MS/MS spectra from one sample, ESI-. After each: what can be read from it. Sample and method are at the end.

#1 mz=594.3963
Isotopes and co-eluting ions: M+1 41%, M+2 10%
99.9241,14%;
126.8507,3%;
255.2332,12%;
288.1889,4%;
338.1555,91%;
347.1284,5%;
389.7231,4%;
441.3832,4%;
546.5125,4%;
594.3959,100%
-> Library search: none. Tentative formulas, best first: C40H52NO3- 0.26. It comes off at 3.9 min. CE 25.

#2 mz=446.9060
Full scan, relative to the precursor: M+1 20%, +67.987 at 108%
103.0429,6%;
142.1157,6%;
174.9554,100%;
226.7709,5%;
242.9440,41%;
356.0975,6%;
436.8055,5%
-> Reads as inorganic or metal-containing ion. It comes off at 3.9 min. CE 25.

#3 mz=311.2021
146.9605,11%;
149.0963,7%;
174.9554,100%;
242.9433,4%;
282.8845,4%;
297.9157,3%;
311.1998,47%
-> Tentative composition C21H27O2-. Some main peaks are unassigned, so the spectrum may be mixed. The spectrum may be mixed. It comes off at 3.9 min. CE 25.

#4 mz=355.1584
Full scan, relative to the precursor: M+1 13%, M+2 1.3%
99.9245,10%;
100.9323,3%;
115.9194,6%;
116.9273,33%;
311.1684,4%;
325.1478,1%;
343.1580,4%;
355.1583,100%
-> Probably not a sample metabolite as such: iron adduct ion, FeC17H31O4-. It comes off at 3.9 min. CE 25.

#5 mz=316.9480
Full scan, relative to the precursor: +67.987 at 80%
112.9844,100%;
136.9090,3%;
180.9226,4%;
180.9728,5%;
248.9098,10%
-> Reads as inorganic or metal-containing ion. It comes off at 3.9 min. CE 25.

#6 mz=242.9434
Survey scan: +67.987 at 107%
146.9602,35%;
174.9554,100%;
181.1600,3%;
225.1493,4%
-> Reads as inorganic or metal-containing ion. A better scan would help confirm this. It comes off at 3.9 min. CE 25.

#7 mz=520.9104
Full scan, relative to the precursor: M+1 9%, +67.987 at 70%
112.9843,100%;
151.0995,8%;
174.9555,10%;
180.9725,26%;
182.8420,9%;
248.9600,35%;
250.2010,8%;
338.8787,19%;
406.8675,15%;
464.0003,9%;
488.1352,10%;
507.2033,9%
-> Reads as inorganic or metal-containing ion. It comes off at 3.9 min. CE 25.

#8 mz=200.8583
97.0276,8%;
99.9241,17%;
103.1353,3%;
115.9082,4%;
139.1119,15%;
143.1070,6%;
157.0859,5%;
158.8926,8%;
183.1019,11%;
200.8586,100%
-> Reads as inorganic or metal-containing ion. A better scan would help confirm this. The spectrum may be mixed. It comes off at 3.9 min. CE 25.

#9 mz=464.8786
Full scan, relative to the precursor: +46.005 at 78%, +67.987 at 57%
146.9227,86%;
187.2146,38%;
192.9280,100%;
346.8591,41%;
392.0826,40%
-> Reads as inorganic or metal-containing ion. It comes off at 3.9 min. CE 25.

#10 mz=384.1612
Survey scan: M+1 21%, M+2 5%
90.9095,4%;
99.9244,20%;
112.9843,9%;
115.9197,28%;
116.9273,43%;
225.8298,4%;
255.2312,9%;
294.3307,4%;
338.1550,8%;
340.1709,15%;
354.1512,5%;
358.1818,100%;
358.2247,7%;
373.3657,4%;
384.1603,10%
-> Probably not a sample metabolite as such: iron adduct ion, FeC18H32O5-. It comes off at 3.9 min. CE 25.

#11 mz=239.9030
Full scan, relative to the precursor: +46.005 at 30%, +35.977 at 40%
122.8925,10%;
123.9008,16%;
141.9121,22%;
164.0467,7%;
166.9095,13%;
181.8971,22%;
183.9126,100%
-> Reads as inorganic or metal-containing ion. It comes off at 4.0 min. CE 25.

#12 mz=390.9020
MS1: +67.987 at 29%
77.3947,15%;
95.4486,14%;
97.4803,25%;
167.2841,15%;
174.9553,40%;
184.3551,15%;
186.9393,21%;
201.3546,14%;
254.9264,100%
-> Probably not a sample metabolite as such: salt cluster ion, C2H7N2O13Na2K2-. It comes off at 4.0 min. CE 25.

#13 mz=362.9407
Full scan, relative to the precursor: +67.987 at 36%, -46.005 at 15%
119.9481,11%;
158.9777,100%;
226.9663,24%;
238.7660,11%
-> Reads as inorganic or metal-containing ion. It comes off at 4.0 min. CE 25.

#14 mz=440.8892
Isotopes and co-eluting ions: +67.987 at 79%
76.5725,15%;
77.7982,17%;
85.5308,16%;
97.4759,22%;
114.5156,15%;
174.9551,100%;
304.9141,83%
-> Reads as inorganic or metal-containing ion. It comes off at 4.0 min. CE 25.

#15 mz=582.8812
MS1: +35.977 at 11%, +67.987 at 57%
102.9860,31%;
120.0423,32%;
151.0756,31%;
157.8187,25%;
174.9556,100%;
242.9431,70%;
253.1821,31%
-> Reads as inorganic or metal-containing ion. It comes off at 4.0 min. CE 25.

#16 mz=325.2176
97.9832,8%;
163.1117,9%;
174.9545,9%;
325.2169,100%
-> The ion is C22H29O2-. A better scan would help confirm this. It comes off at 4.0 min. CE 25.

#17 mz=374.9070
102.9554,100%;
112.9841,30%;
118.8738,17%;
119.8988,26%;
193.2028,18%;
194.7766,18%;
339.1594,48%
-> Reads as inorganic or metal-containing ion. The spectrum may be mixed. It comes off at 4.0 min. CE 25.

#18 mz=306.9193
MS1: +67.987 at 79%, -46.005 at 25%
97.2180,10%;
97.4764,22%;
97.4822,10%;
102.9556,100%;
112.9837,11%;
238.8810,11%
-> Reads as inorganic or metal-containing ion. A better scan would help confirm this. It comes off at 4.0 min. CE 25.

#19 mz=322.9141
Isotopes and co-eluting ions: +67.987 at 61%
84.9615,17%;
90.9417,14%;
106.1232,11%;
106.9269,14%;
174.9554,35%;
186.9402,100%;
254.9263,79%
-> Probably not a sample metabolite as such: salt cluster ion, C2H6O7F3Na2K2-. It comes off at 4.0 min. CE 25.

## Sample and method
Sample origin: Homo sapiens
MS platform: Thermo Q Exactive Orbitrap
Sample: blank or medium control
Strain: RCC4
Medium: DMEM with 10% fetal bovine serum
Material: renal cancer cells
Method: negative ion mode
Genotype: control shRNA (shNC)
Extract: methanol-chloroform lipid extraction
Study: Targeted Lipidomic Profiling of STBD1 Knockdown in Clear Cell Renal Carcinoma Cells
